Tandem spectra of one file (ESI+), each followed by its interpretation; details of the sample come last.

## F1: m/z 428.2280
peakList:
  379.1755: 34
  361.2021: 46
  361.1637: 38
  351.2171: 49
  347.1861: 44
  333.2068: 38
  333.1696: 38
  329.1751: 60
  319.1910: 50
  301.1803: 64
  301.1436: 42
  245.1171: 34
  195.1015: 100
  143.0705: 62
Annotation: Likely formula C21H30O8 ([M+NH4]+, ion C21H34NO8+). Confidence 0.86. Retention 498 s.
Peaks: 379.1755 = C20H27O7+ loss of CH7NO | 351.2171 = C20H31O5+ loss of CH3NO3 | 347.1861 = C20H27O5+ loss of CH7NO3 | 333.2068 = C20H29O4+ loss of CH5NO4 | 329.1751 = C20H25O4+ loss of CH9NO4 | 319.1910 = C19H27O4+ loss of C2H7NO4 | 301.1803 = C19H25O3+ loss of C2H9NO5 | 301.1436 = C18H21O4+ loss of C3H13NO4 | 195.1015 = C11H15O3+ | 143.0705 = C7H11O3+

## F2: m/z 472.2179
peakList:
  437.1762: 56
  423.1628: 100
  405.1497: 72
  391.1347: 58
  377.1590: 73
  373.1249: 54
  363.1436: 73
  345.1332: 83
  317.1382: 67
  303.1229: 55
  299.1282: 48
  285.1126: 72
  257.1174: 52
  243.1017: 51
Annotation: Likely formula C22H30O10 ([M+NH4]+, ion C22H34NO10+). Retention 480 s.

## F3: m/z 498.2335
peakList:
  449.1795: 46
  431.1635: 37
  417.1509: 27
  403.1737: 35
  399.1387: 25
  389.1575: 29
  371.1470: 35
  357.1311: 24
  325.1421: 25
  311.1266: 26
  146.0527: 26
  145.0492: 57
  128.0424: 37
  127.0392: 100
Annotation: Likely formula C24H32O10 ([M+NH4]+, ion C24H36NO10+). Retention 500 s.

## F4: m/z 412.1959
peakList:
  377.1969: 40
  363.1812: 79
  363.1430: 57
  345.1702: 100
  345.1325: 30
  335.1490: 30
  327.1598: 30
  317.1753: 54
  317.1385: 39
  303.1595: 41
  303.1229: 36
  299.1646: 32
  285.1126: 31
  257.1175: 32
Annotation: Likely formula C20H26O8 ([M+NH4]+, ion C20H30NO8+). Confidence 0.97. Retention 492 s.
Peaks: 335.1490 = C18H23O6+ loss of C2H7NO2 | 317.1753 = C19H25O4+ loss of CH5NO4 | 317.1385 = C18H21O5+ loss of C2H9NO3 | 303.1595 = C18H23O4+ loss of C2H7NO4 | 303.1229 = C17H19O5+ loss of C3H11NO3 | 299.1646 = C19H23O3+ loss of CH7NO5 | 285.1126 = C17H17O4+ loss of C3H13NO4

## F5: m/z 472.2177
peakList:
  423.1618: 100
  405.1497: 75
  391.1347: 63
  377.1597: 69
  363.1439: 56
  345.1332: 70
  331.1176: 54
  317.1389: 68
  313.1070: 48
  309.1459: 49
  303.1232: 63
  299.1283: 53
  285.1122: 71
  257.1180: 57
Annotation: Likely formula C22H30O10 ([M+NH4]+, ion C22H34NO10+). Confidence 0.95. Retention 488 s.
Peaks: 377.1597 = C20H25O7+ loss of C2H9NO3 | 363.1439 = C19H23O7+ loss of C3H11NO3 | 345.1332 = C19H21O6+ loss of C3H13NO4 | 257.1180 = C16H17O3+

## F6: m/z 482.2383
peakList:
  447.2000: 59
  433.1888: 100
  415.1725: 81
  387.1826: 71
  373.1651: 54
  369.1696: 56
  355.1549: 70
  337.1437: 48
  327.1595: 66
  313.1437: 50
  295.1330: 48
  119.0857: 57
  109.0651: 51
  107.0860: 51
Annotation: Likely formula C24H32O9 ([M+NH4]+, ion C24H36NO9+). Confidence 0.93. Retention 509 s.
Peaks: 373.1651 = C21H25O6+ loss of C3H11NO3 | 369.1696 = C22H25O5+ loss of C2H11NO4 | 355.1549 = C21H23O5+ loss of C3H13NO4 | 337.1437 = C21H21O4+ loss of C3H15NO5 | 119.0857 = C9H11+ | 109.0651 = C7H9O+ | 107.0860 = C8H11+

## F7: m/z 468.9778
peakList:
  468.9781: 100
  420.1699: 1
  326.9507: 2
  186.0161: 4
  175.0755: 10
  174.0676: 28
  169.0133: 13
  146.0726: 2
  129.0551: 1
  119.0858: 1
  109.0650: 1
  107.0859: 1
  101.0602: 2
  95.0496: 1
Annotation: Fragments with one fitting formula: 129.0551 C6H9O3+, 119.0858 C9H11+, 101.0602 C5H9O2+. Formula: undetermined. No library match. Retention 505 s.

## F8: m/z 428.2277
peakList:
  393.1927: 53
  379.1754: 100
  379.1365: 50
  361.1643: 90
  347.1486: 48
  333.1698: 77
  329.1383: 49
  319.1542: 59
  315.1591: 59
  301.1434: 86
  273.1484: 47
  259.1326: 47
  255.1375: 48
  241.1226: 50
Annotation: Likely formula C21H30O8 ([M+NH4]+, ion C21H34NO8+). Retention 505 s.

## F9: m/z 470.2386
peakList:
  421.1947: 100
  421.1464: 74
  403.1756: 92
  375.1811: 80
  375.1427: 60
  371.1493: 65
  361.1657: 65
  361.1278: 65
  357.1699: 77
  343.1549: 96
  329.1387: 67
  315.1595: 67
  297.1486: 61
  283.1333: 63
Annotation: Likely formula C23H32O9 ([M+NH4]+, ion C23H36NO9+). Confidence 0.97. Retention 498 s.
Peaks: 403.1756 = C22H27O7+ loss of CH9NO2 | 375.1811 = C21H27O6+ loss of C2H9NO3 | 371.1493 = C21H23O6+ loss of C2H13NO3 | 361.1657 = C20H25O6+ loss of C3H11NO3 | 357.1699 = C21H25O5+ loss of C2H11NO4 | 343.1549 = C20H23O5+ loss of C3H13NO4

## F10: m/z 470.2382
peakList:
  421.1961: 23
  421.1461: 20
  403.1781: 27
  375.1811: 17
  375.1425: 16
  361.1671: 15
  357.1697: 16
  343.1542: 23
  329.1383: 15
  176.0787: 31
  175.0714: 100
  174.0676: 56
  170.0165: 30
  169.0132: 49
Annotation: Likely formula C23H32O9 ([M+NH4]+, ion C23H36NO9+). Retention 489 s.

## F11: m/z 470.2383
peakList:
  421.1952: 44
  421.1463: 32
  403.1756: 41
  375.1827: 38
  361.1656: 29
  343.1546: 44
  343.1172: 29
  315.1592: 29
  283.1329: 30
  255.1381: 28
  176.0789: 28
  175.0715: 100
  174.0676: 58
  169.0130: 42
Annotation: Likely formula C23H32O9 ([M+NH4]+, ion C23H36NO9+). Retention 503 s.

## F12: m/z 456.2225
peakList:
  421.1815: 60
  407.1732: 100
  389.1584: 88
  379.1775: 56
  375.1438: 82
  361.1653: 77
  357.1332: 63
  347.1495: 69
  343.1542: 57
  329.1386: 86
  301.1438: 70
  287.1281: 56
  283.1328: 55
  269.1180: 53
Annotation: Likely formula C22H30O9 ([M+NH4]+, ion C22H34NO9+). Retention 482 s.

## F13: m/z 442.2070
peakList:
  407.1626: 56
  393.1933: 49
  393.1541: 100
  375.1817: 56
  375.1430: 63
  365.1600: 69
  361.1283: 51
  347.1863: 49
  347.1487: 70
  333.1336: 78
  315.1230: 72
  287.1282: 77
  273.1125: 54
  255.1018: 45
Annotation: Likely formula C21H28O9 ([M+NH4]+, ion C21H32NO9+). Confidence 1.00. Retention 481 s.
Peaks: 365.1600 = C19H25O7+ loss of C2H7NO2 | 361.1283 = C19H21O7+ loss of C2H11NO2 | 347.1863 = C20H27O5+ loss of CH5NO4 | 333.1336 = C18H21O6+ loss of C3H11NO3 | 315.1230 = C18H19O5+ loss of C3H13NO4

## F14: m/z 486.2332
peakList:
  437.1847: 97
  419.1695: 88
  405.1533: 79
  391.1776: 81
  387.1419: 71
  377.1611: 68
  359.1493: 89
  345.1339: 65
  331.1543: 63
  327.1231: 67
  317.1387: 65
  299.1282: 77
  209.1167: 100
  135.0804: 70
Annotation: Likely formula C23H32O10 ([M+NH4]+, ion C23H36NO10+). Retention 485 s.

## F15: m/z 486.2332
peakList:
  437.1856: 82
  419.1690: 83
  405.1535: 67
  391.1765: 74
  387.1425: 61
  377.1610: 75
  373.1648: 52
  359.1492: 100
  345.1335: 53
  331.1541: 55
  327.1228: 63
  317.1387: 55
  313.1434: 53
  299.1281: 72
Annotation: Likely formula C23H32O10 ([M+NH4]+, ion C23H36NO10+). Retention 491 s.

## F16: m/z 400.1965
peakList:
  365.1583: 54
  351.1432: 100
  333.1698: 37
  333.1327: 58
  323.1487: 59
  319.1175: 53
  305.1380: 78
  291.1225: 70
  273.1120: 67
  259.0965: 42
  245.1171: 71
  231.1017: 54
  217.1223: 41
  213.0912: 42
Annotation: Likely formula C19H26O8 ([M+NH4]+, ion C19H30NO8+). Retention 487 s.

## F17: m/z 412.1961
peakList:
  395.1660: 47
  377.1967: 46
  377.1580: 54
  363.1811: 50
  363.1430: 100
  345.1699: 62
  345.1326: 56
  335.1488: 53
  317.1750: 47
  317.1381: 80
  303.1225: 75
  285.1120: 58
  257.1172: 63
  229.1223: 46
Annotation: Likely formula C20H26O8 ([M+NH4]+, ion C20H30NO8+). Retention 485 s.

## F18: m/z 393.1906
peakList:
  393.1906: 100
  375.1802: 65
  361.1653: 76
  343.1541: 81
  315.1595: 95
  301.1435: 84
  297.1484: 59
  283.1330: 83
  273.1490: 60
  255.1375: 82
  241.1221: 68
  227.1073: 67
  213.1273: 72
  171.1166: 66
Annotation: Likely formula C21H28O7 ([M+H]+, ion C21H29O7+). Confidence 0.86. Retention 492 s.
Peaks: 393.1906 = C21H29O7+ precursor | 375.1802 = C21H27O6+ loss of H2O | 361.1653 = C20H25O6+ loss of CH4O | 343.1541 = C20H23O5+ loss of CH6O2 | 315.1595 = C19H23O4+ loss of C2H6O3 | 301.1435 = C18H21O4+ loss of C3H8O3 | 283.1330 = C18H19O3+ loss of C3H10O4 | 273.1490 = C17H21O3+ loss of C4H8O4 | 241.1221 = C16H17O2+ loss of C5H12O5 | 227.1073 = C15H15O2+ loss of C6H14O5 | 213.1273 = C15H17O+ loss of C6H12O6 | 171.1166 = C13H15+

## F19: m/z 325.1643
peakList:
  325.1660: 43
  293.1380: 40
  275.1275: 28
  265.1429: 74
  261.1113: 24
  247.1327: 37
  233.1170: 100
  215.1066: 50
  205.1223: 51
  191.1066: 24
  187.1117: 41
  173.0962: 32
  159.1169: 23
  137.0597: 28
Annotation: Likely formula C17H24O6 ([M+H]+, ion C17H25O6+). Confidence 0.87. Retention 483 s.
Peaks: 325.1660 = C17H25O6+ precursor | 247.1327 = C15H19O3+ loss of C2H6O3 | 233.1170 = C14H17O3+ loss of C3H8O3 | 215.1066 = C14H15O2+ loss of C3H10O4 | 205.1223 = C13H17O2+ loss of C4H8O4 | 191.1066 = C12H15O2+ loss of C5H10O4 | 187.1117 = C13H15O+ loss of C4H10O5 | 173.0962 = C12H13O+ loss of C5H12O5 | 159.1169 = C12H15+ loss of C5H10O6 | 137.0597 = C8H9O2+ loss of C9H16O4

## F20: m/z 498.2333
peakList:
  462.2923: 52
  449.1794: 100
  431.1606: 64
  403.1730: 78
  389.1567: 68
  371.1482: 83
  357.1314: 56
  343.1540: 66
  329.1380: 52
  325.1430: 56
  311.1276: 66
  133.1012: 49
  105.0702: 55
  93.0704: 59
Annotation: Ion formula C24H36NO10+; adduct and structure open. This scan alone may not settle the call. Confidence 0.97. Retention 507 s.
Peaks: 133.1012 = C10H13+ | 105.0702 = C8H9+ | 93.0704 = C7H9+

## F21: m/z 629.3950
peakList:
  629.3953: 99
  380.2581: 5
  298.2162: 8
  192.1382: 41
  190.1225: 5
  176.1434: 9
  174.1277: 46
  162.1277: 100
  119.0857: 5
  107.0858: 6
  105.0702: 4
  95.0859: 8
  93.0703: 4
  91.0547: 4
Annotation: Fragments with one fitting formula: 174.1277 C12H16N+, 107.0858 C8H11+, 95.0859 C7H11+. Formula: undetermined. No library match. Retention 493 s.

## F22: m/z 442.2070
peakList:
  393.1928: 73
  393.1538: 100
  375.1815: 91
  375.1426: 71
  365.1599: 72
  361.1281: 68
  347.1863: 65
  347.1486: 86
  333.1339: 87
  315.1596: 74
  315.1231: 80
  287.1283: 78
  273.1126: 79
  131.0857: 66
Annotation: Ion formula C21H32NO9+; adduct and structure open. Confidence 1.00. Retention 502 s.
Peaks: 365.1599 = C19H25O7+ loss of C2H7NO2 | 347.1863 = C20H27O5+ loss of CH5NO4 | 333.1339 = C18H21O6+ loss of C3H11NO3 | 315.1596 = C19H23O4+ loss of C2H9NO5 | 315.1231 = C18H19O5+ loss of C3H13NO4 | 131.0857 = C10H11+

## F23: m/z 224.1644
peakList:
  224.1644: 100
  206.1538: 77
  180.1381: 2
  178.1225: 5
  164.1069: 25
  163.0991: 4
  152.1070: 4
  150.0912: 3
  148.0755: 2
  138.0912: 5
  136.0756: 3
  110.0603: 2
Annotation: Likely formula C13H21NO2 ([M+H]+, ion C13H22NO2+). Confidence 0.85. Retention 493 s.
Peaks: 224.1644 = C13H22NO2+ precursor | 206.1538 = C13H20NO+ loss of H2O | 178.1225 = C11H16NO+ loss of C2H6O | 164.1069 = C10H14NO+ loss of C3H8O | 152.1070 = C9H14NO+ loss of C4H8O | 150.0912 = C9H12NO+ loss of C4H10O | 138.0912 = C8H12NO+ loss of C5H10O

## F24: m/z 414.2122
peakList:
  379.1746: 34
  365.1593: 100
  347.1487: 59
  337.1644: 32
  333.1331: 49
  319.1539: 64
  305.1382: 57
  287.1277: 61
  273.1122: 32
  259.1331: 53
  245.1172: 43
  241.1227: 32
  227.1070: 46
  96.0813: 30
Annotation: Ion formula C20H32NO8+; adduct and structure open. Retention 506 s.

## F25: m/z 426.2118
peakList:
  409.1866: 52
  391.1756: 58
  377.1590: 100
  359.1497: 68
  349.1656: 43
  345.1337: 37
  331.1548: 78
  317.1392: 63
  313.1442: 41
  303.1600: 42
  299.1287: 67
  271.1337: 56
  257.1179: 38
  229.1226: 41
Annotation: Ion formula C21H32NO8+; adduct and structure open. Confidence 0.99. Retention 498 s.
Peaks: 409.1866 = C21H29O8+ loss of NH3 | 391.1756 = C21H27O7+ loss of H2O + NH3 | 359.1497 = C20H23O6+ loss of CH9NO2 | 349.1656 = C19H25O6+ loss of C2H7NO2 | 345.1337 = C19H21O6+ loss of C2H11NO2 | 331.1548 = C19H23O5+ loss of C2H9NO3 | 317.1392 = C18H21O5+ loss of C3H11NO3 | 313.1442 = C19H21O4+ loss of C2H11NO4 | 303.1600 = C18H23O4+ loss of C3H9NO4 | 299.1287 = C18H19O4+ loss of C3H13NO4 | 229.1226 = C15H17O2+ loss of C6H15NO6

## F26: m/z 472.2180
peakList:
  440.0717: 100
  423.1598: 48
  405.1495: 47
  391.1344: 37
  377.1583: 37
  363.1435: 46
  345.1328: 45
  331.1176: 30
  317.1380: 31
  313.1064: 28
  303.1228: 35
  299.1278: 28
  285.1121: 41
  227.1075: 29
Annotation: Likely formula C22H30O10 ([M+NH4]+, ion C22H34NO10+). Retention 494 s.

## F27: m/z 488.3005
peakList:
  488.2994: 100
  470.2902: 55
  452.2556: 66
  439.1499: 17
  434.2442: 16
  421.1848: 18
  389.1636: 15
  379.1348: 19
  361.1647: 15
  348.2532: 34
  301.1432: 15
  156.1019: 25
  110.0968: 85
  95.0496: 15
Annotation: Tentative composition C28H42NO6+. Retention 483 s.

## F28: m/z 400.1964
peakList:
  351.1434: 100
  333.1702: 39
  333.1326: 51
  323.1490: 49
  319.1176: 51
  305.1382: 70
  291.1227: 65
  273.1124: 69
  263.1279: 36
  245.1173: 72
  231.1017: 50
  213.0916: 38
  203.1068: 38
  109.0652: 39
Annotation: Likely formula C19H26O8 ([M+NH4]+, ion C19H30NO8+). Confidence 0.97. Retention 495 s.
Peaks: 323.1490 = C17H23O6+ loss of C2H7NO2 | 291.1227 = C16H19O5+ loss of C3H11NO3 | 273.1124 = C16H17O4+ loss of C3H13NO4 | 263.1279 = C15H19O4+ loss of C4H11NO4 | 213.0916 = C14H13O2+ loss of C5H17NO6 | 203.1068 = C13H15O2+ loss of C6H15NO6 | 109.0652 = C7H9O+

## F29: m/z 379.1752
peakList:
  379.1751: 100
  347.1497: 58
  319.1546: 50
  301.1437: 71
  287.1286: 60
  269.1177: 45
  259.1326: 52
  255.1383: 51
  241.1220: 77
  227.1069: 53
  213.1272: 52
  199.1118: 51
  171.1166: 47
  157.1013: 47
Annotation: Likely formula C20H26O7 ([M+H]+, ion C20H27O7+). Confidence 0.74. Retention 484 s.
Peaks: 379.1751 = C20H27O7+ precursor | 347.1497 = C19H23O6+ loss of CH4O | 319.1546 = C18H23O5+ loss of C2H4O2 | 301.1437 = C18H21O4+ loss of C2H6O3 | 287.1286 = C17H19O4+ loss of C3H8O3 | 269.1177 = C17H17O3+ loss of C3H10O4 | 255.1383 = C17H19O2+ loss of C3H8O5 | 227.1069 = C15H15O2+ loss of C5H12O5 | 213.1272 = C15H17O+ loss of C5H10O6 | 199.1118 = C14H15O+ loss of C6H12O6 | 171.1166 = C13H15+ | 157.1013 = C12H13+

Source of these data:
Source given for the study: environmental samples
Mass spectrometer: Q Exactive
Preparation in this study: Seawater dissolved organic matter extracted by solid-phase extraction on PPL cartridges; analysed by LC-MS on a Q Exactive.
Extract: solid-phase extraction, PPL cartridge
Material: seawater dissolved organic matter
Setting: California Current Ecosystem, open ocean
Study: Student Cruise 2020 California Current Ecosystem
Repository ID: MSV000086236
